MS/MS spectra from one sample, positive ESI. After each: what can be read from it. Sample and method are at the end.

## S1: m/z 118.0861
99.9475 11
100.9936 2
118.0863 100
Ion formula C5H12NO2+; adduct and structure open. Eluted at 3.3 min.

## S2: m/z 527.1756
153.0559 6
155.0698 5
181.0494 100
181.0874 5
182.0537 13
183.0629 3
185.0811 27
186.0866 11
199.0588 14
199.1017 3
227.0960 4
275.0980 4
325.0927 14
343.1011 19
Tentatively COc1cc(C(=O)OCC2OC(Oc3cc(OC)c(OC)c(OC)c3)C(O)C(O)C2O)cc(OC)c1O or a related isomer (C24H30O13, [M+H]+). Class: Tannins. (p = 0.52). Eluted at 3.4 min.
Peak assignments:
343.1011 C15H19O9+
325.0927 C15H17O8+
199.0588 C9H11O5+
185.0811 C9H13O4+
181.0494 C9H9O4+
155.0698 C8H11O3+
153.0559 C8H9O3+
Candidates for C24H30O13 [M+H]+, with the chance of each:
COc1cc(C(=O)OCC2OC(Oc3cc(OC)c(OC)c(OC)c3)C(O)C(O)C2O)cc(OC)c1O, p=0.12
COc1cc(OC)c(OC2OC(COC(=O)c3cc(OC)c(O)c(OC)c3)C(O)C(O)C2O)c(OC)c1 (in silico), p=0.04
something else, p=0.84

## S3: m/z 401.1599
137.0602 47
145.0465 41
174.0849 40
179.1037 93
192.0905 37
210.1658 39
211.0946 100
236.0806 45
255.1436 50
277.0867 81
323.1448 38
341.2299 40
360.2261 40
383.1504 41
Ion formula probably C22H25O7+. A better scan would help confirm this. Much of the strong signal is not assigned to this ion. Eluted at 3.2 min.

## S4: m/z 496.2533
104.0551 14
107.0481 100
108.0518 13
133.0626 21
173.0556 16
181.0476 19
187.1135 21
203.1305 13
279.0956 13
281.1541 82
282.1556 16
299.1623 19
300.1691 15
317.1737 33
Ion formula probably C25H38NO9+. Eluted at 3.3 min.

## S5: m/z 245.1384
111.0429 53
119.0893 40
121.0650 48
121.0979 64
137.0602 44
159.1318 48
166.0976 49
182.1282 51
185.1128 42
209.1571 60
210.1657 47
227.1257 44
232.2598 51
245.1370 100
Ion formula probably C12H21O5+. Much of the strong signal is not assigned to this ion. Eluted at 3.3 min.

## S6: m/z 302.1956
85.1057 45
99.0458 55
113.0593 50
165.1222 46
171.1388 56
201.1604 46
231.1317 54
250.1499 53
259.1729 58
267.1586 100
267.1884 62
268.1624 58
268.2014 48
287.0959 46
Ion formula probably C15H28NO5+. A better scan would help confirm this. Much of the strong signal is not assigned to this ion. Eluted at 3.3 min.

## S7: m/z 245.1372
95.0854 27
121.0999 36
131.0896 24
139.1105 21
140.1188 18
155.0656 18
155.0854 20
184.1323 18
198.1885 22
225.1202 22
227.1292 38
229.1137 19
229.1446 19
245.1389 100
Ion formula probably C12H21O5+. A better scan would help confirm this. Eluted at 3.3 min.

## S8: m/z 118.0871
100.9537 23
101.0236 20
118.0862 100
Ion formula C5H12NO2+; adduct and structure open. A better scan would help confirm this. Eluted at 3.2 min.

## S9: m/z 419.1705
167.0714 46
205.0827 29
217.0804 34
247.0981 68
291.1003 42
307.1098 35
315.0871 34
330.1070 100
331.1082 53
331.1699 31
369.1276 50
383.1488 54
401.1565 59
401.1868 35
Tentatively syringaresinol, COc1cc(C2OCC3C(c4cc(OC)c(O)c(OC)c4)OCC23)cc(OC)c1O or a related isomer (C22H26O8, [M+H]+). Much of the strong signal is not assigned to this ion. Eluted at 3.2 min.

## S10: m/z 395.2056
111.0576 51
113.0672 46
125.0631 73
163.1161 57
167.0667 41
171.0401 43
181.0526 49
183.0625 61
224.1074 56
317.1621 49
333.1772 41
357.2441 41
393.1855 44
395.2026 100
Ion formula probably C19H32NaO7+. Another ion of the same compound would help confirm this. Much of the strong signal is not assigned to this ion. Eluted at 3.2 min.

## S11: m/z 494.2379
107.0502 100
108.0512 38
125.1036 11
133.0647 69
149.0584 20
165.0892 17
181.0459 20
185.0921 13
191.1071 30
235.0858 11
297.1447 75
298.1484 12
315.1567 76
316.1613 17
[M+NH4]+ of C25H32O9; probably O=C(CCc1ccc(O)cc1)CC(CCc1ccc(O)cc1)OC1OC(CO)C(O)C(O)C1O or a near isomer. (p = 0.81). Eluted at 3.3 min.
Peak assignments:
315.1567 C19H23O4+
191.1071 C12H15O2+
149.0584 C9H9O2+
133.0647 C9H9O+
107.0502 C7H7O+
Candidates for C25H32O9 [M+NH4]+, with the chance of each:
O=C(CCc1ccc(O)cc1)CC(CCc1ccc(O)cc1)OC1OC(CO)C(O)C(O)C1O, p=0.50
O=C(CCc1ccc(O)cc1)CC(CCc1ccc(O)cc1)OCC1OC(O)C(O)C(O)C1O, p=0.07
something else, p=0.43

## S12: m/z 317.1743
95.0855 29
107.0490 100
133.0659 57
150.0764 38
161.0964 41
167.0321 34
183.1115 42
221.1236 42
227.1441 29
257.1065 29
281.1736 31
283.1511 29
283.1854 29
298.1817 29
Ion formula probably C19H25O4+. Much of the strong signal is not assigned to this ion. Eluted at 3.3 min.

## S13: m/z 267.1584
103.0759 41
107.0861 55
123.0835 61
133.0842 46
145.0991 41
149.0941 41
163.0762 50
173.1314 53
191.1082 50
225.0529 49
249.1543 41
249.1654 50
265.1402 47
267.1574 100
Ion formula probably C15H23O4+. Much of the strong signal is not assigned to this ion. Eluted at 3.3 min.

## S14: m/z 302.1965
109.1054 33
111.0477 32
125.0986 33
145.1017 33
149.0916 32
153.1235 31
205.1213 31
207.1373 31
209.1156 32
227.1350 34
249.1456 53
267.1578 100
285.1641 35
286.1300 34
Ion formula probably C15H28NO5+. Much of the strong signal is not assigned to this ion. Eluted at 3.3 min.

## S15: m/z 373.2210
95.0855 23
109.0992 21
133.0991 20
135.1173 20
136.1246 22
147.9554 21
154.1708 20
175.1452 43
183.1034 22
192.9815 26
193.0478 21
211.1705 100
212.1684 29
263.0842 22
Ion formula C19H33O7+; adduct and structure open. A better scan would help confirm this. Much of the strong signal is not assigned to this ion. Eluted at 3.2 min.

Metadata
Organism or sample type: Homo sapiens
Acquired on: maXis
Treatment: personal products resumed
Method: C18 positive ESI, maXis Q-TOF
Clinical group: healthy
Material: skin swab, Arm
Time: week 9
Study: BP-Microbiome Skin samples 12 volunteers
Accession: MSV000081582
